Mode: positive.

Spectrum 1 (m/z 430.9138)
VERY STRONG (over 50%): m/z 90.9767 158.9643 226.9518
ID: Likely salt cluster ion: C6H6O12Na7+. Estimated probability 0.84. Retention 312 s.

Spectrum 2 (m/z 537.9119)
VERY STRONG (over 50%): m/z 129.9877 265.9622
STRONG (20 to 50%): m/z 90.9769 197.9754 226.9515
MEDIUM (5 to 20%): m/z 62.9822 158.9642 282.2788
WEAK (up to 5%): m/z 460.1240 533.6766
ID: Reads as inorganic or metal-containing ion. Estimated probability 0.80. Retention 311 s.

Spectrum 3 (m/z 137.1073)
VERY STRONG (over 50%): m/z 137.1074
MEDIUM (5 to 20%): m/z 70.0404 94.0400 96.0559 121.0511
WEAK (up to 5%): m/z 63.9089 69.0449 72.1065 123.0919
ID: Ion formula probably C8H13N2+. Retention 345 s.

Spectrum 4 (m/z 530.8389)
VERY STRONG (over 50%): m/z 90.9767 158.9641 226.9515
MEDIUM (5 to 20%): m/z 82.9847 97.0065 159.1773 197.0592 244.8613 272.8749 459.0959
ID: Likely salt cluster ion: C5H9O12Cl2Na7K+. Estimated probability 0.85. Retention 328 s.

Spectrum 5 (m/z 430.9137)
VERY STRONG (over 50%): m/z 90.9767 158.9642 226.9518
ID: Likely salt cluster ion: C6H6O12Na7+. Estimated probability 0.84. Retention 342 s.

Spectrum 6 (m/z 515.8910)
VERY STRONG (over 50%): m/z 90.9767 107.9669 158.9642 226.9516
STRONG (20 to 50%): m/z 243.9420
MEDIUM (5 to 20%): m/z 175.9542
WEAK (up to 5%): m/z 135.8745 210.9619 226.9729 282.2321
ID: Reads as inorganic or metal-containing ion. Estimated probability 0.80. Retention 347 s.

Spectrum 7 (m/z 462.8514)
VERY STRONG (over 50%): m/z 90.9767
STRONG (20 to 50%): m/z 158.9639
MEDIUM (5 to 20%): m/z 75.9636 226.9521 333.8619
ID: Likely salt cluster ion: C4H8O10Cl2Na6K+. Estimated probability 0.87. Retention 325 s.

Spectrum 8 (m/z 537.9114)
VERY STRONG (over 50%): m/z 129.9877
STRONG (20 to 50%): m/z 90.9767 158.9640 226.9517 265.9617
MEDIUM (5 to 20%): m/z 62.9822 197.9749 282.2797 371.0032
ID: Reads as inorganic or metal-containing ion. Estimated probability 0.80. Retention 341 s.

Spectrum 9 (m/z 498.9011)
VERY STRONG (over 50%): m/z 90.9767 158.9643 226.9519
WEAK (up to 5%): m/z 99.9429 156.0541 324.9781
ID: Likely salt cluster ion: C7H3O10F6Na6+. Estimated probability 0.96. Retention 297 s.

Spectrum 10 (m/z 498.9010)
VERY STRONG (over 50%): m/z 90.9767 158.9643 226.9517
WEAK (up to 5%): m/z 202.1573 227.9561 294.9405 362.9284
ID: Likely salt cluster ion: C7H3O10F6Na6+. Estimated probability 0.96. Retention 328 s.

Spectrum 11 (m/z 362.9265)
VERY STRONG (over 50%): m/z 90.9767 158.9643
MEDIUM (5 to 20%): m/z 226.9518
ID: Likely salt cluster ion: C5H5O10Na6+. Estimated probability 0.94. Retention 308 s.

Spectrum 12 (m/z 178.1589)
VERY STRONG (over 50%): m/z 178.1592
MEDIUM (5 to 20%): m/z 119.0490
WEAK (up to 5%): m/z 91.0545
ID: Ion formula probably C12H20N+. Retention 343 s.

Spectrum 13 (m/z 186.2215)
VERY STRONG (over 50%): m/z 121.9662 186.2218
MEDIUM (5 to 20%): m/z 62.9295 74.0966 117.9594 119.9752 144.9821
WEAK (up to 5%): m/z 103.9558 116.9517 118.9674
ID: Ion formula probably C12H28N+. Retention 345 s.

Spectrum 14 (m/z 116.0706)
VERY STRONG (over 50%): m/z 70.0655 [C4H8N+ (loss of CH2O2)] 72.0811 [C4H10N+ (loss of CO2)]
STRONG (20 to 50%): m/z 116.0707 [precursor]
MEDIUM (5 to 20%): m/z 55.0548 [C4H7+ (loss of CH3NO2)] 56.0501 [C3H6N+ (loss of C2H4O2)] 73.0844 74.0967 85.0397 98.0965
WEAK (up to 5%): m/z 76.0396
ID: Ion C5H10NO2+, likely [M+H]+ of C5H9NO2; structure open. Estimated probability 0.78. Retention 336 s.

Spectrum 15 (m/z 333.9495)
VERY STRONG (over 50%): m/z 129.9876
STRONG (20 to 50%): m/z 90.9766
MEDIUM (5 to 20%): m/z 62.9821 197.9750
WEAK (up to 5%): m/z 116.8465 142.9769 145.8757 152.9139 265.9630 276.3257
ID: Reads as inorganic or metal-containing ion. Estimated probability 0.80. Retention 329 s.

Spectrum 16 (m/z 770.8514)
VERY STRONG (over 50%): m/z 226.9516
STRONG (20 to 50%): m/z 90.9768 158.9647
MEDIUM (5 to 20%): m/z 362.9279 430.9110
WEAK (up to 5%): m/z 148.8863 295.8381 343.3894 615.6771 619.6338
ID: Likely salt cluster ion: C11H11O22Na12+. This scan alone may not settle the call. Estimated probability 0.82. Retention 316 s.

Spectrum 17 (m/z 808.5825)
VERY STRONG (over 50%): m/z 146.9819 [C2H5NaO4P+]
STRONG (20 to 50%): m/z 86.0965 [C5H12N+] 184.0735 625.5161
MEDIUM (5 to 20%): m/z 67.0546 [C5H7+] 81.0701 [C6H9+] 95.0856 [C7H11+] 603.5359 [C39H71O4+]
WEAK (up to 5%): m/z 57.0704 [C4H9+] 71.0859 [C5H11+]
ID: Ion C44H84NNaO8P+, likely [M+Na]+ of C44H84NO8P; structure open. Likely class: Glycerophospholipids. Estimated probability 0.84. Retention 344 s.

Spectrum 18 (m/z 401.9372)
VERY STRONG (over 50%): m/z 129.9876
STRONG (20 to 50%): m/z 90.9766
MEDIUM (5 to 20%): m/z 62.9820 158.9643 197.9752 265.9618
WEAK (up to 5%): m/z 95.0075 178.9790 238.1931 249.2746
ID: Reads as inorganic or metal-containing ion. Estimated probability 0.80. Retention 327 s.

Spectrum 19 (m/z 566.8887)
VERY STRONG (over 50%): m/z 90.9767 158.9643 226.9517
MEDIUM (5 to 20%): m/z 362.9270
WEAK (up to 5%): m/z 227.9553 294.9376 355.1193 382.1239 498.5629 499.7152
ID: Reads as inorganic or metal-containing ion. Estimated probability 0.80. Retention 328 s.

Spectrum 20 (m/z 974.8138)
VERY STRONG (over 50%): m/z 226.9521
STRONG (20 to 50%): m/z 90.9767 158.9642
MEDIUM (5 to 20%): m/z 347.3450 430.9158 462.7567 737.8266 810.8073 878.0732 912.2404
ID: Likely salt cluster ion: C14H10O24F6Na13+. Estimated probability 0.88. Retention 342 s.

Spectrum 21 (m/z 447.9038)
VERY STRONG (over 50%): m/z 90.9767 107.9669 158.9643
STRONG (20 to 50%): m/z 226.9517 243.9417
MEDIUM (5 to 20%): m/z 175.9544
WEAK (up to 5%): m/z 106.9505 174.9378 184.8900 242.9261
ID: Reads as inorganic or metal-containing ion. Estimated probability 0.80. Retention 349 s.

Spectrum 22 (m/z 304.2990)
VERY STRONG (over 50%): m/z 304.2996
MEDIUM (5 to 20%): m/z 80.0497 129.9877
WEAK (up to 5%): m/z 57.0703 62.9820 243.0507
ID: Ion formula probably C21H38N+. Retention 332 s.

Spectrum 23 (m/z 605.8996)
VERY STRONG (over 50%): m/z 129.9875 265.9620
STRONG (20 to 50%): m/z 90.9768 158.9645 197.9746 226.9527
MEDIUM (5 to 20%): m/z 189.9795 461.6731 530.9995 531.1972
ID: Reads as inorganic or metal-containing ion. Estimated probability 0.80. Retention 305 s.

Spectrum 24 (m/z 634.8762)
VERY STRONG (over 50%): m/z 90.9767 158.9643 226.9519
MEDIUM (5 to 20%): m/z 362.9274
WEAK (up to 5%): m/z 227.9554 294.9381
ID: Reads as inorganic or metal-containing ion. Estimated probability 0.80. Retention 347 s.

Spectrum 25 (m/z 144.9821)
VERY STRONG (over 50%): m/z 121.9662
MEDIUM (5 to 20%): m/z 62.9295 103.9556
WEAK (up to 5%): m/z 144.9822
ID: Reads as inorganic or metal-containing ion. Estimated probability 0.80. Retention 345 s.

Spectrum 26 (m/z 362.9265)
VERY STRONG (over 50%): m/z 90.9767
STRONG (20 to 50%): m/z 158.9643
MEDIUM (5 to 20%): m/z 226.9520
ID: Likely salt cluster ion: C5H5O10Na6+. Estimated probability 0.94. Retention 323 s.

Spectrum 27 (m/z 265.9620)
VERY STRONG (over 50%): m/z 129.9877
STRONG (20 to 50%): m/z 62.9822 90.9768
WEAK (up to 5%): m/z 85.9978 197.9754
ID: Reads as inorganic or metal-containing ion. Estimated probability 0.80. Retention 335 s.

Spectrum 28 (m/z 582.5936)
VERY STRONG (over 50%): m/z 282.2788 [C18H36NO+]
STRONG (20 to 50%): m/z 281.2950 [C18H37N2+] 299.3052 [C18H39N2O+]
MEDIUM (5 to 20%): m/z 283.2811 537.5327
WEAK (up to 5%): m/z 110.1374 294.2415 321.3410 538.5395
ID: [M+NH4]+ of C36H72N2O2; a weak lead is N-[2-(hexadecanoylamino)ethyl]octadecanamide, CCCCCCCCCCCCCCCCCC(=O)NCCNC(=O)CCCCCCCCCCCCCCC or something close to it. Estimated probability 0.59. Retention 298 s.
Candidates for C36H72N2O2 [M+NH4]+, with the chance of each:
  N-[2-(hexadecanoylamino)ethyl]octadecanamide, CCCCCCCCCCCCCCCCCC(=O)NCCNC(=O)CCCCCCCCCCCCCCC: 59%
  something else: 41%

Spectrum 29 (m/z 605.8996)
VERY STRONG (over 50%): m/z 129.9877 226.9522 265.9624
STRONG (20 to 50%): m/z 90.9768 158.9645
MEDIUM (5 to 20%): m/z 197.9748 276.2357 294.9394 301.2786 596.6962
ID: Reads as inorganic or metal-containing ion. Estimated probability 0.80. Retention 336 s.

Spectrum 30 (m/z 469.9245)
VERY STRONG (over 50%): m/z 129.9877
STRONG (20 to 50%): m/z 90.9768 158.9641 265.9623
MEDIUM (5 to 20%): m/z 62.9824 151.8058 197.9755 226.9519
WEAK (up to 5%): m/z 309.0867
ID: Reads as inorganic or metal-containing ion. Estimated probability 0.80. Retention 344 s.
